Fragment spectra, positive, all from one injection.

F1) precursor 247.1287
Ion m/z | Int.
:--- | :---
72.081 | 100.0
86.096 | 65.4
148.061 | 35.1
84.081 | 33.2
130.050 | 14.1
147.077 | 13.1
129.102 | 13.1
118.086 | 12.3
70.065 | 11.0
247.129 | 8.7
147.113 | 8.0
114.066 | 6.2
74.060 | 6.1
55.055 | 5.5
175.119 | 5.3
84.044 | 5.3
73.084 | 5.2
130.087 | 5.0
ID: Likely formula C10H18N2O5 ([M+H]+, ion C10H19N2O5+). Retention time: 0.3 min.
Annotated peaks: 55.055: C4H7+ (loss of C6H12N2O5); 70.065: C4H8N+ (loss of C6H11NO5); 72.081: C4H10N+ (loss of C6H9NO5); 74.060: C3H8NO+ (loss of C7H11NO4); 84.044: C4H6NO+ (loss of C6H13NO4); 84.081: C5H10N+ (loss of C5H9NO5); 86.096: C5H12N+ (loss of C5H7NO5); 118.086: C5H12NO2+ (loss of C5H7NO3); 129.102: C6H13N2O+ (loss of C4H6O4); 130.050: C5H8NO3+ (loss of C5H11NO2); 130.087: C6H12NO2+ (loss of C4H7NO3); 147.077: C5H11N2O3+ (loss of C5H8O2); 147.113: C6H15N2O2+ (loss of C4H4O3); 148.061: C5H10NO4+ (loss of C5H9NO); 247.129: C10H19N2O5+ precursor
Chance of each structure for C10H18N2O5 [M+H]+: Val-Glu, CC(C)C(N)C(=O)NC(CCC(=O)O)C(=O)O 0.30; gamma-glutamylvaline, CC(C)C(NC(=O)CCC(N)C(=O)O)C(=O)O 0.04; not listed 0.66

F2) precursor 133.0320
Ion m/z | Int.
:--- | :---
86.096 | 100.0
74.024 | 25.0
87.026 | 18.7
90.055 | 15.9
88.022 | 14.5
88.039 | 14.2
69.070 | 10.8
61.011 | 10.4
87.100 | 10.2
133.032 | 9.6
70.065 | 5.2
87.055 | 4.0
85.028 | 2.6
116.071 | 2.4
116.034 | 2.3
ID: Mass differences fit CH2O2 to 87.026. Small ions: 69.070 C5H9+. No confident formula. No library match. Retention time: 0.3 min.

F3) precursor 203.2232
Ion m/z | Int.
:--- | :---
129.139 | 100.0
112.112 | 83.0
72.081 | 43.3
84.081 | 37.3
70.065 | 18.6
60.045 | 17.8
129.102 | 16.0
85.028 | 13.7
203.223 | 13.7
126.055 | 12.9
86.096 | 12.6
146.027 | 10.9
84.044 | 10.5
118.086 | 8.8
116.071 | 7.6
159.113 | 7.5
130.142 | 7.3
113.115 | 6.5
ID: [M+H]+ of C10H26N4; a weak lead is Spermine, NCCCNCCCCNCCCN or something close to it. Class: Organonitrogen compounds. This scan alone may not settle the call. Retention time: 0.3 min.
Annotated peaks: 70.065: C4H8N+ (loss of C6H19N3); 72.081: C4H10N+ (loss of C6H17N3); 84.081: C5H10N+ (loss of C5H17N3); 86.096: C5H12N+ (loss of C5H15N3); 129.139: C7H17N2+ (loss of C3H10N2); 203.223: C10H27N4+ precursor
Chance of each structure for C10H26N4 [M+H]+: Spermine, NCCCNCCCCNCCCN 0.23; Thermospermine, NCCCCNCCCNCCCN 0.08; 7-N-(3-aminopropyl)heptane-1,3,7-triamine, NCCCNCCCCC(N)CCN 0.03; not listed 0.66

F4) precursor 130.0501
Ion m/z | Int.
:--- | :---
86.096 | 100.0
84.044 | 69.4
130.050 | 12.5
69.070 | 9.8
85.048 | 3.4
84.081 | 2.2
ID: The ion is C5H8NO3+. Much of the strong signal is not assigned to this ion. Retention time: 0.3 min.

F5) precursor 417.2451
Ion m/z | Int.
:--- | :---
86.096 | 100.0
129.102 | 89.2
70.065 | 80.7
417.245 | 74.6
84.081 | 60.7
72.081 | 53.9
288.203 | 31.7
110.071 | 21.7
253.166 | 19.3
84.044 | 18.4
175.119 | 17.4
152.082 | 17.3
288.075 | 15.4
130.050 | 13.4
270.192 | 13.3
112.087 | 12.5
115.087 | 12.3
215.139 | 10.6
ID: [M+H]+ of C17H32N6O6; a weak lead is Ile-Arg-Glu, CCC(C)C(N)C(=O)NC(CCCN=C(N)N)C(=O)NC(CCC(=O)O)C(=O)O or something close to it. Retention time: 0.3 min.
Annotated peaks: 70.065: C4H8N+; 72.081: C4H10N+; 84.044: C4H6NO+; 84.081: C5H10N+; 86.096: C5H12N+; 110.071: C5H8N3+; 112.087: C5H10N3+; 115.087: C5H11N2O+; 129.102: C6H13N2O+; 130.050: C5H8NO3+; 152.082: C7H10N3O+; 175.119: C6H15N4O2+; 215.139: C10H19N2O3+; 270.192: C12H24N5O2+ (loss of C5H9NO4); 288.203: C12H26N5O3+ (loss of C5H7NO3); 417.245: C17H33N6O6+ precursor

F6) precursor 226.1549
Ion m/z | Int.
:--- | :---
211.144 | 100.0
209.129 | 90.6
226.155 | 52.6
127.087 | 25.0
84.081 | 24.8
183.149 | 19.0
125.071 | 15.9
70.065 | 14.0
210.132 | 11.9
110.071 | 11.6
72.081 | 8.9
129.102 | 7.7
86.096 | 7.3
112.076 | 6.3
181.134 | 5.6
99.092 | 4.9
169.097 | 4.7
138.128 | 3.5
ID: The ion is C11H20N3O2+. Retention time: 0.4 min.
Annotated peaks: 70.065: C4H8N+ (loss of C7H12N2O2); 72.081: C4H10N+ (loss of C7H10N2O2); 84.081: C5H10N+ (loss of C6H10N2O2); 86.096: C5H12N+ (loss of C6H8N2O2); 99.092: C5H11N2+ (loss of C6H9NO2); 110.071: C5H8N3+ (loss of C6H12O2); 112.076: C6H10NO+ (loss of C5H10N2O); 125.071: C6H9N2O+ (loss of C5H11NO); 127.087: C6H11N2O+ (loss of C5H9NO); 129.102: C6H13N2O+ (loss of C5H7NO); 169.097: C8H13N2O2+ (loss of C3H7N); 181.134: C10H17N2O+ (loss of CH3NO); 183.149: C10H19N2O+ (loss of HNCO); 209.129: C11H17N2O2+ (loss of NH3); 226.155: C11H20N3O2+ precursor
Chance of each structure for C11H19N3O2 [M+H]+: NCCCCC1NC(=O)C2CCCN2C1=O 0.17; not listed 0.83

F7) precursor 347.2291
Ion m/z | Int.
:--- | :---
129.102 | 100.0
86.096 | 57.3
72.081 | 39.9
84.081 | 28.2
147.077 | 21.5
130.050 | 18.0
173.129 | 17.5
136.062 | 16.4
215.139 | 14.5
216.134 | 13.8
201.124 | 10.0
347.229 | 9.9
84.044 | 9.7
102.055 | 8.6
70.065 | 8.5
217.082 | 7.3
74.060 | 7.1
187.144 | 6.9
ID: [M+H]+ of C15H30N4O5; a weak lead is Lys-Ile-Ser, CCC(C)C(NC(=O)C(N)CCCCN)C(=O)NC(CO)C(=O)O or something close to it. Retention time: 0.4 min.
Annotated peaks: 70.065: C4H8N+; 72.081: C4H10N+; 74.060: C3H8NO+; 84.044: C4H6NO+; 84.081: C5H10N+; 86.096: C5H12N+; 102.055: C4H8NO2+; 129.102: C6H13N2O+; 130.050: C5H8NO3+; 147.077: C5H11N2O3+; 173.129: C8H17N2O2+ (loss of C7H14N2O3); 187.144: C9H19N2O2+ (loss of C6H12N2O3); 201.124: C9H17N2O3+ (loss of C6H14N2O2); 215.139: C10H19N2O3+ (loss of C5H12N2O2); 216.134: C9H18N3O3+ (loss of C6H13NO2); 217.082: C8H13N2O5+ (loss of C7H18N2); 347.229: C15H31N4O5+ precursor

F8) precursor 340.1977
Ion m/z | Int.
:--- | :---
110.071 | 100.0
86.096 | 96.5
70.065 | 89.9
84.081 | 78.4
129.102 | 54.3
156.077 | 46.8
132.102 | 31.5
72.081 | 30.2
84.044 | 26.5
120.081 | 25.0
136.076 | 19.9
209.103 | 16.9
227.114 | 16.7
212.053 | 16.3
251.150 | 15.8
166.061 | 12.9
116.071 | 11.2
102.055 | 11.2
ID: [M+H]+ of C15H25N5O4; a weak lead is CCC(C)C(NC(=O)C(Cc1cnc[nH]1)NC(=O)C(C)N)C(=O)O or something close to it. Retention time: 0.4 min.
Annotated peaks: 70.065: C4H8N+; 72.081: C4H10N+; 84.044: C4H6NO+; 84.081: C5H10N+; 86.096: C5H12N+; 102.055: C4H8NO2+; 110.071: C5H8N3+; 116.071: C5H10NO2+; 120.081: C8H10N+; 129.102: C6H13N2O+; 132.102: C6H14NO2+; 136.076: C8H10NO+; 156.077: C6H10N3O2+ (loss of C9H16N2O2); 166.061: C7H8N3O2+ (loss of C8H18N2O2); 209.103: C9H13N4O2+ (loss of C6H13NO2); 227.114: C9H15N4O3+ (loss of C6H11NO); 251.150: C12H19N4O2+ (loss of C3H7NO2)
Chance of each structure for C15H25N5O4 [M+H]+: CCC(C)C(NC(=O)C(Cc1cnc[nH]1)NC(=O)C(C)N)C(=O)O 0.11; not listed 0.89

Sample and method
Source: Akkermansia muciniphila
MS platform: Q Exactive
Preparation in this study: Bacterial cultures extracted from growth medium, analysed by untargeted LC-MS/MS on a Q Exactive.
Treatment: bile acids added
Time: 72 h
Material: bacterial culture
Strain: G000020225 | Akkermansia muciniphila ATCC BAA-835
Title: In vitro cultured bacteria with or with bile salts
